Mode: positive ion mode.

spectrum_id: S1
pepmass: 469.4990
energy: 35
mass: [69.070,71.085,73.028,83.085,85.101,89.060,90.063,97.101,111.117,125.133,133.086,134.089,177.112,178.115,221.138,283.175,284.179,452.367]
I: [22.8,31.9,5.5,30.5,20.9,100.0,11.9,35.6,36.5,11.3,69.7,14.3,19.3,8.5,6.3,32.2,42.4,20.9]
Likely formula C31H64O2 ([M+H]+, ion C31H65O2+). Likely class: Fatty Acyls. A better scan would help confirm this. The spectrum may be mixed. Elutes at 431 s.
Candidates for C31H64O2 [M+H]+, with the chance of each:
hentriacontane-1,16-diol, CCCCCCCCCCCCCCCC(O)CCCCCCCCCCCCCCCO (0.06)
OCCCCCCCCCCCCCCCCCCCCCCCCCCCCCCCO (in silico) (0.05)
not listed (0.89)
Peak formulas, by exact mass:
69.070: C5H9+
71.085: C5H11+
83.085: C6H11+
85.101: C6H13+
97.101: C7H13+
111.117: C8H15+
125.133: C9H17+

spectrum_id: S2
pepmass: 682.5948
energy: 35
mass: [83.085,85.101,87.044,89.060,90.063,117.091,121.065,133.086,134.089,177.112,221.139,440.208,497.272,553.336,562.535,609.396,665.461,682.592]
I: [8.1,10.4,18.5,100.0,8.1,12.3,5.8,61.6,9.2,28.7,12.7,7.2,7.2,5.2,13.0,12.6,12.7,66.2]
Fragments with one fitting formula: 121.065 C8H9O+, 117.091 C6H13O2+, 89.060 C4H9O2+, 87.044 C4H7O2+, 85.101 C6H13+, 83.085 C6H11+. No formula scored well. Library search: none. Elutes at 431 s.

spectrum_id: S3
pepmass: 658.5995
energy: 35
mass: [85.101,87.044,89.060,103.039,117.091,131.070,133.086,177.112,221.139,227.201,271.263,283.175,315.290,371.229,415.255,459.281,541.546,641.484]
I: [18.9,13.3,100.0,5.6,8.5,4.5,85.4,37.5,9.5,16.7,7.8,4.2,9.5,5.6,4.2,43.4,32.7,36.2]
Fragments with one fitting formula: 117.091 C6H13O2+, 103.039 C4H7O3+, 89.060 C4H9O2+, 87.044 C4H7O2+, 85.101 C6H13+. No formula scored well. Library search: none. The spectrum may be mixed. Elutes at 432 s.

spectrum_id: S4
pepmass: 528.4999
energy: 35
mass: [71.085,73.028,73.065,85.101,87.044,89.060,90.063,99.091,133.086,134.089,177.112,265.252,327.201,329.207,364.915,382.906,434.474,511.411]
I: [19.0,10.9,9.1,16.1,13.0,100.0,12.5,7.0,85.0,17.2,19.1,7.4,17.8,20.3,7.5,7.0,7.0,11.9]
Fragments with one fitting formula: 99.091 C5H11N2+, 89.060 C4H9O2+, 87.044 C4H7O2+, 85.101 C6H13+, 73.065 C4H9O+, 73.028 C3H5O2+, 71.085 C5H11+. No formula scored well. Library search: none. The spectrum may be mixed. Elutes at 432 s.

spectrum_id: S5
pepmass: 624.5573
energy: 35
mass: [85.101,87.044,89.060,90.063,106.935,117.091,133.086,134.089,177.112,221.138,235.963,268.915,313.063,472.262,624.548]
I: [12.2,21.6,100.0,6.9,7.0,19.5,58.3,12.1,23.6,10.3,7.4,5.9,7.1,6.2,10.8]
Fragments with one fitting formula: 117.091 C6H13O2+, 89.060 C4H9O2+, 87.044 C4H7O2+, 85.101 C6H13+. No formula scored well. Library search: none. The spectrum may be mixed. Elutes at 432 s.

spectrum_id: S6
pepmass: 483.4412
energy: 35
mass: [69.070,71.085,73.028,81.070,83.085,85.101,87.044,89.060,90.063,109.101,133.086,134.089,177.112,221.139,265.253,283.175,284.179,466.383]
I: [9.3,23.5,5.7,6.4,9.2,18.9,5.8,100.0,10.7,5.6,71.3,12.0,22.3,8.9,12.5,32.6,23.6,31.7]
Fragments with one fitting formula: 109.101 C8H13+, 89.060 C4H9O2+, 87.044 C4H7O2+, 85.101 C6H13+, 83.085 C6H11+, 81.070 C6H9+, 73.028 C3H5O2+, 71.085 C5H11+, 69.070 C5H9+. No formula scored well. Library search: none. The spectrum may be mixed. Elutes at 433 s.

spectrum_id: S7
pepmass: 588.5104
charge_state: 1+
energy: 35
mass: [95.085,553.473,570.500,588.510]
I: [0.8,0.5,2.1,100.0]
Ion formula probably C36H66N3O3+. A better scan would help confirm this. Elutes at 433 s.
Peak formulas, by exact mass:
95.085: C7H11+
553.473: C36H61N2O2+
570.500: C36H64N3O2+
588.510: C36H66N3O3+ (precursor)

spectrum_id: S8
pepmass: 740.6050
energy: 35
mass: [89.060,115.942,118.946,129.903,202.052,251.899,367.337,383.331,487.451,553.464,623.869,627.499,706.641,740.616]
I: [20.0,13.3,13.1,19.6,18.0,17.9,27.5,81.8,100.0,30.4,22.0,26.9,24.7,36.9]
Ion formula probably C43H82NO8+. A better scan would help confirm this. Elutes at 433 s.
Peak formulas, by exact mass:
367.337: C27H43+
383.331: C27H43O+
487.451: C33H59O2+
627.499: C40H67O5+

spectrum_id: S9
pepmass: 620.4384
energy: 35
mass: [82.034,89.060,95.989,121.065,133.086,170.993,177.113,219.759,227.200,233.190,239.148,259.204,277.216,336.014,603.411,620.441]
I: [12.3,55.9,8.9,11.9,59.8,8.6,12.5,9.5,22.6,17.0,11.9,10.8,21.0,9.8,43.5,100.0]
Neutral losses: NH3 to 603.411. Fragments with one fitting formula: 121.065 C8H9O+, 89.060 C4H9O2+. No formula scored well. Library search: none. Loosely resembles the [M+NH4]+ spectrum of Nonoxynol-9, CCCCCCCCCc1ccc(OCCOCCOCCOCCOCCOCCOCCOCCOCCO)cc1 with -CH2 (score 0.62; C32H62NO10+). Elutes at 433 s.

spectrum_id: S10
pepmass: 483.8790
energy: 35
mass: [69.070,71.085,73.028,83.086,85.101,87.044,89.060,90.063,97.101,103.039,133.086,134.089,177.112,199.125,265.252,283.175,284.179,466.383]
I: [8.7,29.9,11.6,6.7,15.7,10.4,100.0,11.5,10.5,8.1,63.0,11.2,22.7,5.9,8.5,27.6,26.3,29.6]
Fragments with one fitting formula: 103.039 C4H7O3+, 97.101 C7H13+, 89.060 C4H9O2+, 87.044 C4H7O2+, 85.101 C6H13+, 83.086 C6H11+, 73.028 C3H5O2+, 71.085 C5H11+, 69.070 C5H9+. No formula scored well. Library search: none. The spectrum may be mixed. Elutes at 434 s.

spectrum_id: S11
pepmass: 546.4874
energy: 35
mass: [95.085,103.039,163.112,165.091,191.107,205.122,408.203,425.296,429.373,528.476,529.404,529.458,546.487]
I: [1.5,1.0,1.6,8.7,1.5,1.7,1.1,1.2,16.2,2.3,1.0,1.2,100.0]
Ion formula C33H65NNaO3+; adduct and structure open. This ion alone may not settle the call. Elutes at 434 s.

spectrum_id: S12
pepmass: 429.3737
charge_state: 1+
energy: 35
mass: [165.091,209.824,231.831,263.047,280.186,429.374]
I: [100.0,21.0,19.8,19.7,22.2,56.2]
Ion formula C29H49O2+; adduct and structure open. Likely class: Prenol lipids. A better scan would help confirm this. Elutes at 434 s.
Candidates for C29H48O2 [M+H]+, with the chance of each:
Cc1c(C)c2c(c(C)c1O)CCC(C)(C=CCC(C)CCCC(C)CCCC(C)C)O2 (0.23)
not listed (0.77)
Peak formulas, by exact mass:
165.091: C10H13O2+
429.374: C29H49O2+ (precursor)

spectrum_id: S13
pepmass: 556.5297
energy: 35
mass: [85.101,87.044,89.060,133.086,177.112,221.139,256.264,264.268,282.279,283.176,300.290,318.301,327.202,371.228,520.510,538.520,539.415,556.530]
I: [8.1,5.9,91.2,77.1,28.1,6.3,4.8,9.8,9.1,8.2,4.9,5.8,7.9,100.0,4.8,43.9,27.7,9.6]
Ion formula probably C34H70NO4+. The spectrum may be mixed. Elutes at 434 s.
Peak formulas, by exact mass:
85.101: C6H13+
87.044: C4H7O2+
256.264: C16H34NO+
264.268: C18H34N+
282.279: C18H36NO+
300.290: C18H38NO2+
318.301: C18H40NO3+
520.510: C34H66NO2+
538.520: C34H68NO3+
556.530: C34H70NO4+ (precursor)

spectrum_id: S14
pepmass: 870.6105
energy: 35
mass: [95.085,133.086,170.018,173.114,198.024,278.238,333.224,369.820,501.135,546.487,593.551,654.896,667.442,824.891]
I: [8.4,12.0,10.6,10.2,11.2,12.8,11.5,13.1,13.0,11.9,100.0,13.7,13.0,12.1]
Fragments with one fitting formula: 95.085 C7H11+. No formula scored well. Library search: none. Elutes at 434 s.

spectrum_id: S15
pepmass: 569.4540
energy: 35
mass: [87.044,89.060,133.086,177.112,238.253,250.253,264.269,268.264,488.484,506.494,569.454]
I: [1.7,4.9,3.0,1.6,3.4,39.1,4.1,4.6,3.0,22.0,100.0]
Fragments with one fitting formula: 89.060 C4H9O2+. No formula scored well. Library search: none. Elutes at 435 s.

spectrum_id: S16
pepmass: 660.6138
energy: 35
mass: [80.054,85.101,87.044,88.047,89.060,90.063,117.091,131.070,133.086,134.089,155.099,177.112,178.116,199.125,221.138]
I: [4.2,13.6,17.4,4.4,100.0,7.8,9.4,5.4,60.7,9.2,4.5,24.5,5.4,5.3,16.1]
Fragments with one fitting formula: 131.070 C6H11O3+, 117.091 C6H13O2+, 89.060 C4H9O2+, 87.044 C4H7O2+, 85.101 C6H13+. No formula scored well. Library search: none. The spectrum may be mixed. Elutes at 435 s.

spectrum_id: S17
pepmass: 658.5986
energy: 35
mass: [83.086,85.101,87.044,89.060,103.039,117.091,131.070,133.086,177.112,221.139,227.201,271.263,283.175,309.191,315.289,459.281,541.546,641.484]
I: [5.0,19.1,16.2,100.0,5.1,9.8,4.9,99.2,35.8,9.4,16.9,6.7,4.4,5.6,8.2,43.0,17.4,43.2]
Fragments with one fitting formula: 117.091 C6H13O2+, 103.039 C4H7O3+, 89.060 C4H9O2+, 87.044 C4H7O2+, 85.101 C6H13+, 83.086 C6H11+. No formula scored well. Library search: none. The spectrum may be mixed. Elutes at 435 s.

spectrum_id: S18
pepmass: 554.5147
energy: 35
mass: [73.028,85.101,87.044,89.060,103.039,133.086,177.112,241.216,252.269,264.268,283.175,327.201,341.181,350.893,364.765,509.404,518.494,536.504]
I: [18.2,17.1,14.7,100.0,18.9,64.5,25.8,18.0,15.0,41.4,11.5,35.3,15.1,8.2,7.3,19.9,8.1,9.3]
Likely formula C34H67NO4 ([M+H]+, ion C34H68NO4+). A better scan would help confirm this. The spectrum may be mixed. Elutes at 435 s.
Peak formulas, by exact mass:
73.028: C3H5O2+
85.101: C6H13+
87.044: C4H7O2+
103.039: C4H7O3+
241.216: C15H29O2+
252.269: C17H34N+
264.268: C18H34N+
518.494: C34H64NO2+
536.504: C34H66NO3+

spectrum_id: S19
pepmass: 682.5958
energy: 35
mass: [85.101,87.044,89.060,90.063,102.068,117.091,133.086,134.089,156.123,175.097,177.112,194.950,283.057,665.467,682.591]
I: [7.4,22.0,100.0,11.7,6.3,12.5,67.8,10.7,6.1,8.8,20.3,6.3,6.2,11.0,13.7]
Fragments with one fitting formula: 117.091 C6H13O2+, 89.060 C4H9O2+, 87.044 C4H7O2+, 85.101 C6H13+. No formula scored well. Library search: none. The spectrum may be mixed. Elutes at 437 s.

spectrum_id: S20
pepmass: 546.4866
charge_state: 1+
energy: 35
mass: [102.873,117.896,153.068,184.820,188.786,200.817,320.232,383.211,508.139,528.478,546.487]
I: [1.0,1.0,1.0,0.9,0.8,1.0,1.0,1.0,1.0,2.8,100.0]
Ion formula C33H65NNaO3+; adduct and structure open. This ion alone may not settle the call. Elutes at 438 s.

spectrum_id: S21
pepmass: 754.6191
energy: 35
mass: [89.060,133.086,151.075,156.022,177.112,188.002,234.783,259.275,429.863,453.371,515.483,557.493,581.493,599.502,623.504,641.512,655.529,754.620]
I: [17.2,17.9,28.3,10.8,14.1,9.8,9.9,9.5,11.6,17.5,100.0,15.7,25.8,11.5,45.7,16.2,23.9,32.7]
Ion formula probably C44H84NO8+. A better scan would help confirm this. Elutes at 438 s.
Peak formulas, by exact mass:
151.075: C9H11O2+
515.483: C35H63O2+
623.504: C41H67O4+
641.512: C41H69O5+
655.529: C42H71O5+
754.620: C44H84NO8+ (precursor)

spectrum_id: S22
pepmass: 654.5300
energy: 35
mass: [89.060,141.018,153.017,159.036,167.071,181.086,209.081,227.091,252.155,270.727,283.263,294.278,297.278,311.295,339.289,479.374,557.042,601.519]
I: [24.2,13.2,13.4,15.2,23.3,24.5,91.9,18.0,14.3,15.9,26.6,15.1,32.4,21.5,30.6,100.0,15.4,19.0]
Fragments with one fitting formula: 167.071 C9H11O3+, 89.060 C4H9O2+. No formula scored well. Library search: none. Elutes at 439 s.

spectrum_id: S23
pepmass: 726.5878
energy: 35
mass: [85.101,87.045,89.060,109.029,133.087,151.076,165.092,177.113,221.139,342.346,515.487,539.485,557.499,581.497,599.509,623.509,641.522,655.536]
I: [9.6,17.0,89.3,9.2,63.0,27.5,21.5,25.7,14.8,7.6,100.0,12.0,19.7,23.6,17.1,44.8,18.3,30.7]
Ion formula probably C42H80NO8+. The spectrum may be mixed. Elutes at 439 s.

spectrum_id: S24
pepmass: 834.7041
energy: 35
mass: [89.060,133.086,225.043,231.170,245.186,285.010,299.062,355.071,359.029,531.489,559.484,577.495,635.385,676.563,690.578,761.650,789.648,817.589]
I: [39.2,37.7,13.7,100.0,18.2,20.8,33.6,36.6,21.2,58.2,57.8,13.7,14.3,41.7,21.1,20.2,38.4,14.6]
Reads as siloxane background ion. A better scan would help confirm this. The spectrum may be mixed. Elutes at 439 s.

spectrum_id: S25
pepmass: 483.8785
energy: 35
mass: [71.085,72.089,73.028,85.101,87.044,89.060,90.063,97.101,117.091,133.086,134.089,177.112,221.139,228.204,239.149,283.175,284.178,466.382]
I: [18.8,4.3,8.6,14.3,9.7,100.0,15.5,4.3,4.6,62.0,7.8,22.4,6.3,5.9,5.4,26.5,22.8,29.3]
Fragments with one fitting formula: 89.060 C4H9O2+, 87.044 C4H7O2+, 85.101 C6H13+, 73.028 C3H5O2+, 71.085 C5H11+. No formula scored well. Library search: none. The spectrum may be mixed. Elutes at 440 s.

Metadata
Organism or sample type: Homo sapiens
Mass spectrometer: Obitrap ID-X Tribrid
Run details: material: tibial bone; clinical group: deceased body donor; decomposition stage: Skeletonised; time: 834 days post-mortem; method: reversed-phase C18, positive ESI, lipidomics
Project: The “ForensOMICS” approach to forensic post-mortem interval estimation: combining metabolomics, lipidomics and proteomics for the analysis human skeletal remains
